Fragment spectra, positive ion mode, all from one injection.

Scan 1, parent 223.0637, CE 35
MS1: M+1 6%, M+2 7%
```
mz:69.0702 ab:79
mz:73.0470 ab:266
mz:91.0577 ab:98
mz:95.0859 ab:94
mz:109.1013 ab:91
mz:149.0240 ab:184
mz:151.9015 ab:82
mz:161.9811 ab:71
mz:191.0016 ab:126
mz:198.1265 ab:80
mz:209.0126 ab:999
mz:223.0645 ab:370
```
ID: Likely metal adduct ion. Retention time: 4.1 min.

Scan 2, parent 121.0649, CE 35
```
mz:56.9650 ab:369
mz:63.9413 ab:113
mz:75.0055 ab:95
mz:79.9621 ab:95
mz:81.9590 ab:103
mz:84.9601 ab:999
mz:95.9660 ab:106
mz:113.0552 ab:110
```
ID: Ion formula probably C8H9O+. Possibly formed in the source. Some main peaks are unassigned, so the spectrum may be mixed. The spectrum may be mixed. Retention time: 4.1 min.

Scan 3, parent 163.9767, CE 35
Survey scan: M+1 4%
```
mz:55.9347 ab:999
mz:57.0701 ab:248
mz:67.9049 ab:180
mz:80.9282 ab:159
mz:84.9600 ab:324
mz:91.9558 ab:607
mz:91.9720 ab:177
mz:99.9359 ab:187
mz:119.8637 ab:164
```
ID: Likely inorganic or metal-containing ion. Retention time: 4.1 min.

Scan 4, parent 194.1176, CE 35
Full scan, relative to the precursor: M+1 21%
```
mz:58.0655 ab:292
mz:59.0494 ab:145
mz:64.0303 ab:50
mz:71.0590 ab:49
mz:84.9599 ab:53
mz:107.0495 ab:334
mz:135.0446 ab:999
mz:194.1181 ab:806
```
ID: Tentatively (4-carboxyphenyl)methyl-trimethylazanium, C[N+](C)(C)Cc1ccc(C(=O)O)cc1 (C11H16NO2, [M]+). Retention time: 4.1 min.
Possible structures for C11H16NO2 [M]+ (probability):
0.56 (4-carboxyphenyl)methyl-trimethylazanium, C[N+](C)(C)Cc1ccc(C(=O)O)cc1
0.06 (3-carboxyphenyl)methyl-trimethylazanium, C[N+](C)(C)Cc1cccc(C(=O)O)c1
0.38 not listed
Peak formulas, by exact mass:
58.0655 C3H8N+
59.0494 C3H7O+
107.0495 C7H7O+
135.0446 C8H7O2+
194.1181 C11H16NO2+ (precursor)

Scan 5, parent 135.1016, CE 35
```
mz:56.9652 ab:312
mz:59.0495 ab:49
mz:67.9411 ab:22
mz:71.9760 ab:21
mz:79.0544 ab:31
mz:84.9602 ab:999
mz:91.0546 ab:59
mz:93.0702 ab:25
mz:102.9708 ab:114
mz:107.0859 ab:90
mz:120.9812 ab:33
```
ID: Ion formula probably C6H15O3+. Some main peaks are unassigned, so the spectrum may be mixed. The spectrum may be mixed. Retention time: 4.2 min.

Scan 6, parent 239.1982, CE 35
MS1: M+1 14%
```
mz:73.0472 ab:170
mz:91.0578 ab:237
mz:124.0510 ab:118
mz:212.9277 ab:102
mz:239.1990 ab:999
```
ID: Likely siloxane background ion. A better scan would help confirm this. Retention time: 4.1 min.

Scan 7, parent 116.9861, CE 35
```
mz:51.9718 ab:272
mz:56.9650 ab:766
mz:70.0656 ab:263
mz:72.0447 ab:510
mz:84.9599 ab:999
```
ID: Likely inorganic or metal-containing ion. A better scan would help confirm this. Retention time: 4.1 min.

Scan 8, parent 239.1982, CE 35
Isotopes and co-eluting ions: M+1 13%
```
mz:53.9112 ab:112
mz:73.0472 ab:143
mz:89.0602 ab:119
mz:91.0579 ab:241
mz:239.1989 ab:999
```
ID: Likely siloxane background ion. A better scan would help confirm this. Retention time: 4.1 min.

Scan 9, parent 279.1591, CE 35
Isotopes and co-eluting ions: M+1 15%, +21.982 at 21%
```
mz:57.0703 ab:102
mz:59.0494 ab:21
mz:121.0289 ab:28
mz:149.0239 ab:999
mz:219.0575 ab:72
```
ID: Likely Dibutyl phthalate, CCCCOC(=O)c1ccccc1C(=O)OCCCC or a close isomer (C16H22O4, [M+H]+). Retention time: 4.1 min.
Possible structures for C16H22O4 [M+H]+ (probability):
0.82 Dibutyl phthalate, CCCCOC(=O)c1ccccc1C(=O)OCCCC
0.06 Diisobutyl phthalate, CC(C)COC(=O)c1ccccc1C(=O)OCC(C)C
0.12 not listed
Peak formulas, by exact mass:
57.0703 C4H9+
149.0239 C8H5O3+

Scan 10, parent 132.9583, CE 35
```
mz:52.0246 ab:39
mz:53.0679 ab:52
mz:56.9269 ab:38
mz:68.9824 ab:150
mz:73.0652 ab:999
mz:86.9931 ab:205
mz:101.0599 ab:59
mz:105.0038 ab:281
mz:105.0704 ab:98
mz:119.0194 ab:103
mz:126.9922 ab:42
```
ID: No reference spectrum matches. No formula scored well. The spectrum may be mixed. Retention time: 4.1 min.

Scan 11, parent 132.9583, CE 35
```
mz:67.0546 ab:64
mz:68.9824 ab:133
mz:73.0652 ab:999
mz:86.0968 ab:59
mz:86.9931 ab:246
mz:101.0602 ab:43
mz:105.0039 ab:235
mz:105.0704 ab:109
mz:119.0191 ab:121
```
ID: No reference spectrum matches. No formula scored well. The spectrum may be mixed. Retention time: 4.2 min.

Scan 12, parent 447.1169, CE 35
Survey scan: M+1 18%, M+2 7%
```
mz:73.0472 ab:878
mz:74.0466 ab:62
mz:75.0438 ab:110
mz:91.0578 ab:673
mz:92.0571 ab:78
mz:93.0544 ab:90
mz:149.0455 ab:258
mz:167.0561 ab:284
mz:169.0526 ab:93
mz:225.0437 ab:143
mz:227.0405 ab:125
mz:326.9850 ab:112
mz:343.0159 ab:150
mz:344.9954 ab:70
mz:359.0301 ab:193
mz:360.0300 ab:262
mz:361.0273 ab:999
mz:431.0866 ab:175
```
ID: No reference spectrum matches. No formula scored well. Fragments with one fitting formula: 149.0455 C5H9O5+, 75.0438 C3H7O2+. Retention time: 4.1 min.

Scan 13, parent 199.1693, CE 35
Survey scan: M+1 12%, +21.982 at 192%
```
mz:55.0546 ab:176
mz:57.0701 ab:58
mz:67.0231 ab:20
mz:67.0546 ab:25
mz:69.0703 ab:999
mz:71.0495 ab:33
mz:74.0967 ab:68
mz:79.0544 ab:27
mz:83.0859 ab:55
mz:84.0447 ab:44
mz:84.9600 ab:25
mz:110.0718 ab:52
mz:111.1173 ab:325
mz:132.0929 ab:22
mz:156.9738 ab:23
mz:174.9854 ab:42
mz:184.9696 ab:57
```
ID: Likely formula C12H22O2 ([M+H]+, ion C12H23O2+). Retention time: 4.1 min.
Peak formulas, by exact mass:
55.0546 C4H7+
57.0701 C4H9+
69.0703 C5H9+
83.0859 C6H11+
111.1173 C8H15+

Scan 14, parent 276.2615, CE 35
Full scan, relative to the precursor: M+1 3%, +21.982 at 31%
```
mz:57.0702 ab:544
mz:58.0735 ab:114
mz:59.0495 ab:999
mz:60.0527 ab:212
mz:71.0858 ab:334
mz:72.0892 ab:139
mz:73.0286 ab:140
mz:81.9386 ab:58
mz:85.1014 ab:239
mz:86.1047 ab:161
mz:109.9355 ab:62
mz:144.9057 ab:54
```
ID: Likely formula C16H34O3 ([M+H]+, ion C16H35O3+). What was isolated is the M+1 isotope of that ion. Retention time: 4.1 min.

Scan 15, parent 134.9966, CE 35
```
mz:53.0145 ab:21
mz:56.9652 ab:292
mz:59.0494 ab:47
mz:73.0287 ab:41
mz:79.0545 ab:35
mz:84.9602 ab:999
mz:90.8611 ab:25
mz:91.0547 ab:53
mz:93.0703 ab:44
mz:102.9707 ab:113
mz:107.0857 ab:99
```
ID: Likely inorganic or metal-containing ion. The spectrum may be mixed. Retention time: 4.1 min.

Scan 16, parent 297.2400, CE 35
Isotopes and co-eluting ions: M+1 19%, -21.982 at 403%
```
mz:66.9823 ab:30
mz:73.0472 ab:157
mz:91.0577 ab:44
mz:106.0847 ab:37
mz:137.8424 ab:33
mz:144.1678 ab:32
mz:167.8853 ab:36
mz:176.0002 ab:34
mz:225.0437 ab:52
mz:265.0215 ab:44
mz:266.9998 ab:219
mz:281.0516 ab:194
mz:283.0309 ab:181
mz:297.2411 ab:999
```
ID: Ion formula C16H34NaO3+; adduct and structure open. Another ion of the same compound would help confirm this. Retention time: 4.1 min.

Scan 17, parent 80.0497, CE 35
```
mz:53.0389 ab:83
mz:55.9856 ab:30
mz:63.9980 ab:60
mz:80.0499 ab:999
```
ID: Ion formula C5H6N+; adduct and structure open. Retention time: 4.1 min.

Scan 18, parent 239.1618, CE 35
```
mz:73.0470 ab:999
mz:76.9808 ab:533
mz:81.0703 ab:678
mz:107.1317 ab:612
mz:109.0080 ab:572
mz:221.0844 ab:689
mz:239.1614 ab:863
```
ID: Likely siloxane background ion. A better scan would help confirm this. The spectrum may be mixed. Retention time: 4.1 min.

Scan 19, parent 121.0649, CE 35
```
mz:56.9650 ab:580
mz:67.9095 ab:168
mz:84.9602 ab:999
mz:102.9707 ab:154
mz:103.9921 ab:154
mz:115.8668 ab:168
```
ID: Ion formula probably C8H9O+. Possibly formed in the source. Some main peaks are unassigned, so the spectrum may be mixed. The spectrum may be mixed. Retention time: 4.2 min.

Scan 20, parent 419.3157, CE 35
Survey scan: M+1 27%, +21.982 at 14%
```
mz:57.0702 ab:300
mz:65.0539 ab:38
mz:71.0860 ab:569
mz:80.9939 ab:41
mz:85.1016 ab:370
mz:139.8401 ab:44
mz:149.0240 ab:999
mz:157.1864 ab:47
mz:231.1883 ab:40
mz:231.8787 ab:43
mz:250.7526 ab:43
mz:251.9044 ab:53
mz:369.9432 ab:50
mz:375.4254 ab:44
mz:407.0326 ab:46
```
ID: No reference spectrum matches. Tentative formulas, best first: C26H43O4+ (56% of fragment height). The first would be C26H42O4 as [M+H]+. Assuming C26H43O4+: fragment formulas: 149.0240 C8H5O3+, 85.1016 C6H13+, 71.0860 C5H11+, 57.0702 C4H9+. Retention time: 4.1 min.

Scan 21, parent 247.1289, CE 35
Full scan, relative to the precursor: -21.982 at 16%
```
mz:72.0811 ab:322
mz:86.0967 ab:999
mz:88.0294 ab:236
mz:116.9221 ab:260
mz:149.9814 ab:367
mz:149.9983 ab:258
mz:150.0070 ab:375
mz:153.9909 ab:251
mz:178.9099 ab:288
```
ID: Ion formula C10H19N2O5+; adduct and structure open. A better scan would help confirm this. Some main peaks are unassigned, so the spectrum may be mixed. Retention time: 4.1 min.

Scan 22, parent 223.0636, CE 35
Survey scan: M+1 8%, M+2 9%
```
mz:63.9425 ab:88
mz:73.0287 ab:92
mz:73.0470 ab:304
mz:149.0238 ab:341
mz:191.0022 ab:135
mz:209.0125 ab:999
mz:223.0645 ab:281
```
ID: Likely metal adduct ion. Retention time: 4.2 min.

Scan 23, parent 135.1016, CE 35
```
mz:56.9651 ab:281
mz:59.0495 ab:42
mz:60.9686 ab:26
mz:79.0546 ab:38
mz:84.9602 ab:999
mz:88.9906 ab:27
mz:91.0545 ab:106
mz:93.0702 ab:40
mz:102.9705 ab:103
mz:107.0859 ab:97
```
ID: Ion formula probably C6H15O3+. Some main peaks are unassigned, so the spectrum may be mixed. The spectrum may be mixed. Retention time: 4.1 min.

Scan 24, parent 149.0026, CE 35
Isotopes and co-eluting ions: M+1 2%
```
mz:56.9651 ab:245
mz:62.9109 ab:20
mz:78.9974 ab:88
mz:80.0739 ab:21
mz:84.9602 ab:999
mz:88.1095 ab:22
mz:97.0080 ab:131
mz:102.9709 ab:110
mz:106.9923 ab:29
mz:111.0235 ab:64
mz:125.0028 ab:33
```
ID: Likely calcium adduct ion: CaC5H5N2O+. Retention time: 4.1 min.

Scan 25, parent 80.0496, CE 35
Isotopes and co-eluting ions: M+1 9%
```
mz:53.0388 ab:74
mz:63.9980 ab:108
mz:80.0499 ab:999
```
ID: Ion formula probably C5H6N+. Retention time: 4.2 min.

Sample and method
Sample origin: Vibrio cholerae
Instrument: Thermo Fusion Orbitrap
Study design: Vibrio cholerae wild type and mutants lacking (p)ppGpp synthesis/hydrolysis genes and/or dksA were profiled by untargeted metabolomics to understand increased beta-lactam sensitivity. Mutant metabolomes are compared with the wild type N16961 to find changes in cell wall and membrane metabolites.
Strain: N16961 background
Method: rp pos
Material: bacterial cells
Sample: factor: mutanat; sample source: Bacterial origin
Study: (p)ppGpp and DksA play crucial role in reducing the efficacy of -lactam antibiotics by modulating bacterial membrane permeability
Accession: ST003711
